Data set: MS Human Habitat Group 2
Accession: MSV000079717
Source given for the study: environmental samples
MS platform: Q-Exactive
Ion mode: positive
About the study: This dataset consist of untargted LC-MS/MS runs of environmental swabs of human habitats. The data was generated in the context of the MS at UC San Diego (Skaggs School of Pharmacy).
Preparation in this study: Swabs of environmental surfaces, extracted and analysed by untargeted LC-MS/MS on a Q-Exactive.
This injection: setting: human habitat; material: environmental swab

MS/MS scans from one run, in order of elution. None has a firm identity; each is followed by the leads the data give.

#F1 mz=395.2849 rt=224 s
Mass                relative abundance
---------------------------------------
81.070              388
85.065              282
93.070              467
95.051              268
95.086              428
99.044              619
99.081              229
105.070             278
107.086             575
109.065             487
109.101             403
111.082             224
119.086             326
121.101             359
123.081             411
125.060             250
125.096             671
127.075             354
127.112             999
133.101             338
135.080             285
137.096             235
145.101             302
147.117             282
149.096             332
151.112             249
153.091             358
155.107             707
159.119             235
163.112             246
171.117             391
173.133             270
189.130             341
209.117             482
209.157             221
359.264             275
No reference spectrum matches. Formula: undetermined. Neutral losses: 2 H2O to 359.264. By mass alone: 173.133 C13H17+, 171.117 C13H15+, 149.096 C10H13O+, 147.117 C11H15+, 145.101 C11H13+, 135.080 C9H11O+, 133.101 C10H13+, 127.112 C8H15O+, 127.075 C7H11O2+, 125.096 C8H13O+, 125.060 C7H9O2+, 121.101 C9H13+, 119.086 C9H11+, 109.101 C8H13+, 109.065 C7H9O+, 107.086 C8H11+, 105.070 C8H9+, 99.081 C6H11O+, 99.044 C5H7O2+, 95.086 C7H11+, 93.070 C7H9+, 85.065 C5H9O+, 81.070 C6H9+.

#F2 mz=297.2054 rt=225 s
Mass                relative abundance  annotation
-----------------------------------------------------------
81.070              55                  C6H9+
83.050              24
85.065              45                  C5H9O+
93.070              55                  C7H9+
95.050              40
95.086              44                  C7H11+
97.065              28
99.044              46                  C5H7O2+
99.081              30
107.049             36
107.086             48                  C8H11+
109.065             79                  C7H9O+
109.101             34
111.081             101                 C7H11O+
119.086             26
121.101             30
123.044             23
123.081             41
125.060             34
125.096             999                 C8H13O+
126.100             109
127.075             39
133.065             37
133.101             36
135.081             26
139.075             162                 C8H11O2+
147.117             24
151.112             28
153.091             39
175.112             37
185.117             56                  C10H17O3+
233.154             30
251.163             29
261.149             24
279.163             28
279.200             36
Best ion formula, uncertain: C17H29O4+. Confidence 0.81.

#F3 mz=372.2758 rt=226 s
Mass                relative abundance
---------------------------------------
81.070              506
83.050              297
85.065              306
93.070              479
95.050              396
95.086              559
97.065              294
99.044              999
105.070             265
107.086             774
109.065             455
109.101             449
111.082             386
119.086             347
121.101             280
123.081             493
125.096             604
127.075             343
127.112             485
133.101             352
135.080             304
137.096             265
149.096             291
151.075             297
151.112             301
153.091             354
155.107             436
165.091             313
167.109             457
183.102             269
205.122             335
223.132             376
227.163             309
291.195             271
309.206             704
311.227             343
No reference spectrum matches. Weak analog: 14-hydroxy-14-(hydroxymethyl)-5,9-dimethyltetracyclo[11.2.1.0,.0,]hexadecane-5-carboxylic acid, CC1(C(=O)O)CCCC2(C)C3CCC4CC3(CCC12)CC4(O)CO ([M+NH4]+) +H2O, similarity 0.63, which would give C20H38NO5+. Candidate ion formulas, none certain: C20H38NO5+ 0.30. By mass alone: 155.107 C9H15O2+, 151.112 C10H15O+, 149.096 C10H13O+, 135.080 C9H11O+, 133.101 C10H13+, 127.112 C8H15O+, 127.075 C7H11O2+, 125.096 C8H13O+, 121.101 C9H13+, 119.086 C9H11+, 109.101 C8H13+, 109.065 C7H9O+, 107.086 C8H11+, 105.070 C8H9+, 99.044 C5H7O2+, 97.065 C6H9O+, 95.086 C7H11+, 95.050 C6H7O+, 93.070 C7H9+, 85.065 C5H9O+, 83.050 C5H7O+, 81.070 C6H9+.

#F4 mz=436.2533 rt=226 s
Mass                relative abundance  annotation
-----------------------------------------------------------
79.055              35
81.070              35
83.086              389                 C6H11+
84.089              31
93.070              47                  C7H9+
95.086              39
97.102              258                 C7H13+
107.086             98                  C8H11+
109.101             27
111.081             251                 C7H11O+
125.096             489                 C8H13O+
126.100             46
129.091             54                  C7H13O2+
135.080             56                  C9H11O+
139.075             69                  C8H11O2+
143.106             37
153.091             50                  C9H13O2+
157.086             240                 C8H13O3+
171.101             133                 C9H15O3+
175.096             527                 C8H15O4+
176.100             58
189.112             572                 C9H17O4+
190.115             71
213.112             708                 C11H17O4+
214.115             111
227.127             845                 C12H19O4+
228.131             136
231.122             948                 C11H19O5+
232.126             141
245.138             999                 C12H21O5+
246.141             163
383.206             241                 C20H31O7+ (2 H2O + NH3 lost)
384.209             70
401.216             648                 C20H33O8+ (H2O + NH3 lost)
402.220             179
403.222             26
Best ion formula, uncertain: C20H38NO9+.

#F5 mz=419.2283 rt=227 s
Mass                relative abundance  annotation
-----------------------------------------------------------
79.055              93                  C6H7+
81.070              97                  C6H9+
83.086              623                 C6H11+
93.070              117                 C7H9+
95.050              82                  C6H7O+
95.086              124                 C7H11+
97.065              80                  C6H9O+
97.102              434                 C7H13+
99.044              110                 C5H7O2+
107.086             197                 C8H11+
109.065             79                  C7H9O+
111.081             443                 C7H11O+
123.081             100
125.096             729                 C8H13O+
129.091             78                  C7H13O2+
135.080             114                 C9H11O+
139.075             117                 C8H11O2+
153.091             115                 C9H13O2+
157.086             274                 C8H13O3+
167.070             116                 C9H11O3+
171.102             137                 C9H15O3+
175.096             695                 C8H15O4+
176.100             86
189.112             731                 C9H17O4+
190.115             88
213.112             818                 C11H17O4+
214.115             137
227.128             999                 C12H19O4+
228.131             163
231.122             732                 C11H19O5+
232.125             99
245.138             808                 C12H21O5+
246.141             135
383.206             257                 C20H31O7+ (2 H2O lost)
401.217             641                 C20H33O8+ (H2O lost)
402.220             152
Best ion formula, uncertain: C20H35O9+.

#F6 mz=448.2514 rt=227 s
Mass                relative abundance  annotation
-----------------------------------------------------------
79.055              80                  C6H7+
81.070              160                 C6H9+
83.086              53                  C6H11+
93.070              74                  C7H9+
95.050              60                  C6H7O+
95.086              176                 C7H11+
97.102              179                 C7H13+
99.044              112                 C5H7O2+
105.070             77                  C8H9+
107.086             126                 C8H11+
109.065             58                  C7H9O+
109.101             78                  C8H13+
111.081             53                  C7H11O+
123.081             542
124.084             52
125.096             383                 C8H13O+
135.081             69                  C9H11O+
139.075             67                  C8H11O2+
141.091             158                 C8H13O2+
143.107             53                  C8H15O2+
149.096             51                  C10H13O+
151.075             164                 C9H11O2+
153.091             61                  C9H13O2+
169.086             88                  C9H13O3+
171.102             76                  C9H15O3+
187.097             212                 C9H15O4+
189.112             402                 C9H17O4+
227.128             999                 C12H19O4+
228.131             165
243.122             344                 C12H19O5+
244.125             54
245.138             430                 C12H21O5+
246.142             67
413.216             655                 C21H33O8+ (H2O + NH3 lost)
414.220             207
415.230             60
Best ion formula, uncertain: C21H38NO9+.

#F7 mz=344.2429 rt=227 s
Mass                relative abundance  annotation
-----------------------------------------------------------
81.070              607                 C6H9+
85.065              371                 C5H9O+
93.070              999                 C7H9+
95.050              346                 C6H7O+
95.086              666                 C7H11+
97.065              314                 C6H9O+
99.045              812                 C5H7O2+
99.081              370                 C6H11O+
107.086             784                 C8H11+
109.065             526                 C7H9O+
109.102             631                 C8H13+
111.082             398
119.086             396                 C9H11+
121.101             348                 C9H13+
123.081             491
125.096             787                 C8H13O+
127.112             570                 C8H15O+
133.101             611                 C10H13+
135.081             386                 C9H11O+
137.060             752                 C8H9O2+
147.117             310                 C11H15+
149.096             319                 C10H13O+
151.112             401                 C10H15O+
153.091             347                 C9H13O2+
155.070             369                 C8H11O3+
155.107             327                 C9H15O2+
163.111             373                 C11H15O+
191.070             551
205.122             530
223.133             615
227.164             731                 C13H23O3+
273.184             320                 C18H25O2+ (H9NO3 lost)
284.258             510
291.195             980                 C18H27O3+ (2 H2O + NH3 lost)
309.206             994                 C18H29O4+ (H2O + NH3 lost)
313.106             940
The ion is C18H34NO5+. A better scan would help confirm this. Confidence 0.94.

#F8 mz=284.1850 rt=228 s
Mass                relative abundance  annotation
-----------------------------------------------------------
81.035              97
81.070              149                 C6H9+
85.065              99                  C5H9O+
93.070              116                 C7H9+
95.050              105                 C6H7O+
95.086              195                 C7H11+
97.065              130                 C6H9O+
99.045              110                 C5H7O2+
99.082              123
105.034             264                 C7H5O+
105.070             107                 C8H9+
107.086             118                 C8H11+
109.065             144                 C7H9O+
109.101             108                 C8H13+
111.081             140                 C7H11O+
117.091             105                 C6H13O2+
119.087             97
121.065             157                 C8H9O+
121.103             85
123.081             134
125.096             106                 C8H13O+
133.101             85                  C10H13+
135.117             84                  C10H15+
141.091             94                  C8H13O2+
147.117             110                 C11H15+
163.075             999
164.079             130
193.122             153                 C12H17O2+ (C3H9NO2 lost)
197.117             145                 C11H17O3+ (C4H9NO lost)
207.138             224                 C13H19O2+ (C2H7NO2 lost)
211.133             85                  C12H19O3+ (C3H7NO lost)
225.091             113
251.128             86
251.165             86
253.086             361
267.163             111
Best ion formula, uncertain: C15H26NO4+. Confidence 0.60.
